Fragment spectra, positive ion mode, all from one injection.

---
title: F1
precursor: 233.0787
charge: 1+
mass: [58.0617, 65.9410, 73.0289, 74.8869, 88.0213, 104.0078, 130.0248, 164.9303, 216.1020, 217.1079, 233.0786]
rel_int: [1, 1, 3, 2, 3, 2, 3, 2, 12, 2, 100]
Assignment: Tentative composition C11H14NaO4+. This scan alone may not settle the call. Eluted at 206 s.

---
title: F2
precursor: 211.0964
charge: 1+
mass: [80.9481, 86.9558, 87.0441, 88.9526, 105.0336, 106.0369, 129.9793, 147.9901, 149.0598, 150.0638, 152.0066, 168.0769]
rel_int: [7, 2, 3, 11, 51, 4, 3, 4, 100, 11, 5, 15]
ion: [null, null, null, null, "C7H5O+", null, null, null, "C9H9O2+ (C2H6O2 lost)", null, null, "C9H12O3+•"]
Assignment: Tentatively 2-(2-Hydroxyethoxy)ethyl benzoate, O=C(OCCOCCO)c1ccccc1 (C11H14O4, [M+H]+). Class: Benzene and substituted derivatives. Eluted at 207 s.
Chance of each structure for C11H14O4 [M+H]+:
- 0.57 2-(2-Hydroxyethoxy)ethyl benzoate, O=C(OCCOCCO)c1ccccc1
- 0.43 none of these

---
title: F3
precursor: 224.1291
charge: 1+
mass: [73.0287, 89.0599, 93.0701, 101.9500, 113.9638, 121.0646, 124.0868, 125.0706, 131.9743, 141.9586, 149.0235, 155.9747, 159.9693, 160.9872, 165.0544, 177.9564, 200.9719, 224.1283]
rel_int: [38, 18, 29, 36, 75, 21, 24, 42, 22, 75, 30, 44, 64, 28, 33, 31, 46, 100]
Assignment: Tentative composition C12H18NO3+. This scan alone may not settle the call. Much of the strong signal is not assigned to this ion. Eluted at 208 s.

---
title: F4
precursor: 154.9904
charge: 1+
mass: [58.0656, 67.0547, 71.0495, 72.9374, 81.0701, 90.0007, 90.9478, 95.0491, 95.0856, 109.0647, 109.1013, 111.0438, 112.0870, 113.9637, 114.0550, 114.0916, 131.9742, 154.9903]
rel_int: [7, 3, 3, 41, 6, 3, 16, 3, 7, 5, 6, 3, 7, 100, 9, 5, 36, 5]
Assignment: Probably not a sample metabolite as such: iron adduct ion, FeC4H7N2O+. Eluted at 210 s.

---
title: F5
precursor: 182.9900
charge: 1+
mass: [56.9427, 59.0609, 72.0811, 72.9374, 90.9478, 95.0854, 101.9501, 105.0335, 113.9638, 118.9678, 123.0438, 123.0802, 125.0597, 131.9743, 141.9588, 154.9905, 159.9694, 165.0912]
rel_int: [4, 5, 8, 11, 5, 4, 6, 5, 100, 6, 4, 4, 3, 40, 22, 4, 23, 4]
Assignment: Reads as inorganic or metal-containing ion. This scan alone may not settle the call. Eluted at 210 s.

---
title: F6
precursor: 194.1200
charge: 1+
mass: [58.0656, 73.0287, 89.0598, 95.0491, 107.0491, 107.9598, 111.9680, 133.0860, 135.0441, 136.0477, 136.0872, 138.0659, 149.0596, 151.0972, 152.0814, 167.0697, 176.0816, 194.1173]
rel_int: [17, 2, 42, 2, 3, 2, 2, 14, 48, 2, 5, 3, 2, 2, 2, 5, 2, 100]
ion: ["C3H8N+", null, null, "C6H7O+ (C5H9NO lost)", "C7H7O+ (C4H9NO lost)", null, null, null, "C8H7O2+ (C3H9N lost)", null, "C9H12O+•", null, null, null, null, null, null, "precursor"]
Assignment: C11H16NO2+; most likely C11H15NO2 as [M+H]+. No structure assigned. Eluted at 211 s.
Chance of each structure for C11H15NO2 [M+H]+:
- 0.20 Butyl 4-aminobenzoate, CCCCOC(=O)c1ccc(N)cc1
- 0.04 pentyl pyridine-4-carboxylate, CCCCCOC(=O)c1ccncc1
- 0.76 none of these

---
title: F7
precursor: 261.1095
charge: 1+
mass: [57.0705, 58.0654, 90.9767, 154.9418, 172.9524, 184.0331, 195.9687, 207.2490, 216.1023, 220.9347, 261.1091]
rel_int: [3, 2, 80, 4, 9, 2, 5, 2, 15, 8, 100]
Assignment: Reads as inorganic or metal-containing ion. Eluted at 212 s.

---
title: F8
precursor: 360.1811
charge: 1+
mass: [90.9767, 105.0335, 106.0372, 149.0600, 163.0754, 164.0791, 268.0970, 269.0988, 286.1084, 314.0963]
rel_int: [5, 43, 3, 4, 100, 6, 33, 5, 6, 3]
ion: [null, "C7H5O+", null, null, "C10H11O2+", null, null, null, "C16H16NO4+ (C4H10O lost)", null]
Assignment: Tentatively Di(propylene glycol) dibenzoate, CC(COCC(C)OC(=O)c1ccccc1)OC(=O)c1ccccc1 (C20H22O5, [M+NH4]+). Class: Benzene and substituted derivatives. Eluted at 213 s.
Chance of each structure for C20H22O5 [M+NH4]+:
- 0.61 Di(propylene glycol) dibenzoate, CC(COCC(C)OC(=O)c1ccccc1)OC(=O)c1ccccc1
- 0.14 2-(2-benzoyloxypropoxy)propyl benzoate, CC(COC(=O)c1ccccc1)OCC(C)OC(=O)c1ccccc1
- 0.06 2-(1-benzoyloxypropan-2-yloxy)propyl benzoate, CC(COC(=O)c1ccccc1)OC(C)COC(=O)c1ccccc1
- 0.04 3-(3-benzoyloxypropoxy)propyl benzoate, O=C(OCCCOCCCOC(=O)c1ccccc1)c1ccccc1
- 0.15 none of these

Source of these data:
Sample origin: Homo sapiens
Instrument: Q Exactive
Method: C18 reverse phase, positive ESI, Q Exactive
Run type: standard
Extract: ethanol-water (9:1)
Repository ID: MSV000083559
